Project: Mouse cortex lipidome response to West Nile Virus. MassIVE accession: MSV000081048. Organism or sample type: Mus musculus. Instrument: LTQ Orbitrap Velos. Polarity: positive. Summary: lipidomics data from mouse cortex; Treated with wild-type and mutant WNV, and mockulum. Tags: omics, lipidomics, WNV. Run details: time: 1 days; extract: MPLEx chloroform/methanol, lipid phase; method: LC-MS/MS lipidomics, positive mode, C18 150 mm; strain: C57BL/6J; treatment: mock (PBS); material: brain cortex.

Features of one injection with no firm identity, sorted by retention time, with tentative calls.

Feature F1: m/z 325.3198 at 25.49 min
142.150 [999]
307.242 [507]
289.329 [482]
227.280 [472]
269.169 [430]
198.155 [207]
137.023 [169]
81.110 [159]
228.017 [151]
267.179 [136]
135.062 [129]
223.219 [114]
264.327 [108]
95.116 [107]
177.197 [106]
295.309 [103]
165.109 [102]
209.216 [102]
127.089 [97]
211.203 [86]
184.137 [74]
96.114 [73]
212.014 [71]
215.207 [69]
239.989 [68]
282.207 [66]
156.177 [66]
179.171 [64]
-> Ion formula C20H41N2O+; adduct and structure open. This scan alone may not settle the call. Much of the strong signal is not assigned to this ion.

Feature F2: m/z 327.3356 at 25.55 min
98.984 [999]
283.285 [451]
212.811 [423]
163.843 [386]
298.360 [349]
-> Ion formula C20H43N2O+; adduct and structure open. This scan alone may not settle the call.

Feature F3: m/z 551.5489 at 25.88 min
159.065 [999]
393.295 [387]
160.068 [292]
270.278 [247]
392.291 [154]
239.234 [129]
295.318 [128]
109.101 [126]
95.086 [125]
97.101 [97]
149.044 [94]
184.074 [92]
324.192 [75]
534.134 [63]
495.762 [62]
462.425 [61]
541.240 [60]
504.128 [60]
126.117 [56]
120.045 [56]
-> Ion formula probably C35H71N2O2+. This scan alone may not settle the call.

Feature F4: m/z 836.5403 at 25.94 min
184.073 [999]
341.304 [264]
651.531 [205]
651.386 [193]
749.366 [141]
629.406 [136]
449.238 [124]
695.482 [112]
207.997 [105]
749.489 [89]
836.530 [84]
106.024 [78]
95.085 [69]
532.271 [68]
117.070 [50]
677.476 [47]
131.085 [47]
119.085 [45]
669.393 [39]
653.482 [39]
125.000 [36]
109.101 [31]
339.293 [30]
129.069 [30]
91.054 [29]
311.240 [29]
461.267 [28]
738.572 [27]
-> Probably PS 40:6, C46H78NO10P, as [M+H]+. Estimated probability 0.88.
Peak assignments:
95.085 C7H11+
117.070 C9H9+
119.085 C9H11+
131.085 C10H11+
184.073 C5H15NO4P+
341.304 C21H41O3+
651.386 C35H58NO8P+•

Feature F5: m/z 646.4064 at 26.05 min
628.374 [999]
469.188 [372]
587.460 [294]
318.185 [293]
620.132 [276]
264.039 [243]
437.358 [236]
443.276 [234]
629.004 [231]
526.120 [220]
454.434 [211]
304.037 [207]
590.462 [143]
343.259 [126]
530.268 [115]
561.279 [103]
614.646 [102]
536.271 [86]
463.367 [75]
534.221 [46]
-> Ion formula probably C33H61NO9P+. This scan alone may not settle the call.

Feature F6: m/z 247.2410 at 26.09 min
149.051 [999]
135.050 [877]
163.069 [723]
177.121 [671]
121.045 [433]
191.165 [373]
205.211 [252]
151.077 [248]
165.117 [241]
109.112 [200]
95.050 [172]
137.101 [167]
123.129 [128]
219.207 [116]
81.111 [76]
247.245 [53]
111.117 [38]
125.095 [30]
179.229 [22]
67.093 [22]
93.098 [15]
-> Ion formula C18H31+; adduct and structure open. This scan alone may not settle the call. Much of the strong signal is not assigned to this ion.

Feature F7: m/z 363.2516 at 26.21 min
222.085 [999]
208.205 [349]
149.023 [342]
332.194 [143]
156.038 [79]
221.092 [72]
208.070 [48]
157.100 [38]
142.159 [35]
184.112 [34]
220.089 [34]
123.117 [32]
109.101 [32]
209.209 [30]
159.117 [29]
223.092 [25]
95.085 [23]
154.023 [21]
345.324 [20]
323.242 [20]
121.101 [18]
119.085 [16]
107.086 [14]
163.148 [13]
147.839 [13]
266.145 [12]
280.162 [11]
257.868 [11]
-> Ion formula C22H35O4+; adduct and structure open. This scan alone may not settle the call.

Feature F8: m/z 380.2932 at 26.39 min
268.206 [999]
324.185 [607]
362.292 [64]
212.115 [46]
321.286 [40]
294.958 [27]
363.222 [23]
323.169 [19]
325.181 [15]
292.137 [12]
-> Likely formula C26H37NO ([M+H]+, ion C26H38NO+). This scan alone may not settle the call. Estimated probability 0.85.
Ranked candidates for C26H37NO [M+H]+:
2-phenyl-N-(2,4,6-tritert-butylphenyl)acetamide, CC(C)(C)c1cc(C(C)(C)C)c(NC(=O)Cc2ccccc2)c(C(C)(C)C)c1 (20%)
Cc1ccc(C(=O)Nc2c(C(C)(C)C)cc(C(C)(C)C)cc2C(C)(C)C)cc1 (in silico) (4%)
not listed (76%)
Peak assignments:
268.206 C19H26N+ loss of C7H12O

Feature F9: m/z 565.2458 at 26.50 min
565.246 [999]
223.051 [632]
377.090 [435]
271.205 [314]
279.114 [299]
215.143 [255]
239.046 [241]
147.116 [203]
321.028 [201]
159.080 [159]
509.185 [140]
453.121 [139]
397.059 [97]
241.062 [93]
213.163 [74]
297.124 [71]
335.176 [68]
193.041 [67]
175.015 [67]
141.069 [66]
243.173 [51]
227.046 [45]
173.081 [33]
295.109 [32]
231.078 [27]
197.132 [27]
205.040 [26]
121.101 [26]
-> Ion formula probably C29H43O7P2+. Estimated probability 0.58.
Peak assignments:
121.101 C9H13+
141.069 C11H9+
147.116 C11H15+
159.080 C11H11O+
173.081 C8H13O4+
175.015 C6H8O4P+
197.132 C15H17+
213.163 C16H21+
215.143 C15H19O+
223.051 C11H12O3P+
227.046 C10H12O4P+
231.078 C10H16O4P+
239.046 C11H12O4P+
241.062 C11H14O4P+
243.173 C17H23O+
271.205 C19H27O+
279.114 C15H20O3P+
295.109 C15H20O4P+
297.124 C15H22O4P+
321.028 C11H15O7P2+
335.176 C19H28O3P+
377.090 C15H23O7P2+ loss of C14H20
397.059 C17H19O7P2+ loss of C12H24
453.121 C21H27O7P2+ loss of C8H16
509.185 C25H35O7P2+ loss of C4H8
565.246 C29H43O7P2+ precursor

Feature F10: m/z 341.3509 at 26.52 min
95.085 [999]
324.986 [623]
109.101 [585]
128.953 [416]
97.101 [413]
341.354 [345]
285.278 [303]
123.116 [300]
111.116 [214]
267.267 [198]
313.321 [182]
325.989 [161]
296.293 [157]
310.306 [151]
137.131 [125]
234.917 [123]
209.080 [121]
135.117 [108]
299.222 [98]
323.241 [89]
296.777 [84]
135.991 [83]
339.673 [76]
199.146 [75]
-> Ion formula probably C21H45N2O+. Estimated probability 0.66.
Ranked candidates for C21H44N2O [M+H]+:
N-[3-(dimethylamino)propyl]hexadecanamide, CCCCCCCCCCCCCCCC(=O)NCCCN(C)C (15%)
not listed (85%)
Peak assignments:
95.085 C7H11+
97.101 C7H13+
109.101 C8H13+
111.116 C8H15+
123.116 C9H15+
135.117 C10H15+
137.131 C10H17+
267.267 C18H35O+ loss of C3H10N2
296.293 C19H38NO+ loss of C2H7N
313.321 C19H41N2O+ loss of C2H4
341.354 C21H45N2O+ precursor

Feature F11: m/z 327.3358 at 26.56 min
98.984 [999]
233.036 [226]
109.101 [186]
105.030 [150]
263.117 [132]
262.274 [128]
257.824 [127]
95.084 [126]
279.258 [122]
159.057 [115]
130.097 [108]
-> Fragments with one fitting formula: 109.101 C8H13+.

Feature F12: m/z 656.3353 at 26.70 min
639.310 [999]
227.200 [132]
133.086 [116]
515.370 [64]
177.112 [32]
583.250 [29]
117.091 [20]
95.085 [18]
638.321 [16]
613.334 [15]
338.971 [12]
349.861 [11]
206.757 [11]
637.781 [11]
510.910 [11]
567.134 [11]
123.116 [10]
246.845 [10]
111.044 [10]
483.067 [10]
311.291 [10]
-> Precursor loses NH3 to 639.310. Formula candidates: C31H50N3O12+ 0.60; C27H56NNaO13P+ 0.23; C34H51NNaO10+ 0.13. Assuming C31H50N3O12+: fragments: 639.310 C31H47N2O12+, 227.200 C14H27O2+, 133.086 C6H13O3+.

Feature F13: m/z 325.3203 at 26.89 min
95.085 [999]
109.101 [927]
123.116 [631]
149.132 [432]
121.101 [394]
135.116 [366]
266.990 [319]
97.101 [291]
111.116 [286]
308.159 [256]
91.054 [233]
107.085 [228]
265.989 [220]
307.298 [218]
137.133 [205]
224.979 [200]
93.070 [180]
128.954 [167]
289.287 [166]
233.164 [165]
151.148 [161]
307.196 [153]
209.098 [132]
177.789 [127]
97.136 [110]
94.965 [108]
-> Fragments with one fitting formula: 151.148 C11H19+, 137.133 C10H17+, 123.116 C9H15+, 121.101 C9H13+, 111.116 C8H15+, 109.101 C8H13+, 107.085 C8H11+, 97.101 C7H13+, 95.085 C7H11+, 93.070 C7H9+, 91.054 C7H7+. Formula candidates: C20H41N2O+ 0.33.

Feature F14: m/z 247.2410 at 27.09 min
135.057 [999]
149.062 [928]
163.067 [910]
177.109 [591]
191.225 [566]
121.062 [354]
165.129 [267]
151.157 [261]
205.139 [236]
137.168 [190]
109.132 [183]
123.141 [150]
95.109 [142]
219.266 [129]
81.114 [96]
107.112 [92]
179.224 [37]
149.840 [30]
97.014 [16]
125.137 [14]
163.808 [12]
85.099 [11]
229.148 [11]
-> Ion formula C18H31+; adduct and structure open. This scan alone may not settle the call. Much of the strong signal is not assigned to this ion.

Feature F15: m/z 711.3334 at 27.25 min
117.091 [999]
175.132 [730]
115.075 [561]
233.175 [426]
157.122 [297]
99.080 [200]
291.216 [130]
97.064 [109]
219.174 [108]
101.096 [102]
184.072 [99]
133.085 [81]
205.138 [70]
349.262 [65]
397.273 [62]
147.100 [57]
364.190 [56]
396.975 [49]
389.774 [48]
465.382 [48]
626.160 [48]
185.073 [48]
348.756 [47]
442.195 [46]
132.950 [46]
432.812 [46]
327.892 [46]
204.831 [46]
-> Fragments with one fitting formula: 117.091 C6H13O2+, 115.075 C6H11O2+, 99.080 C6H11O+.
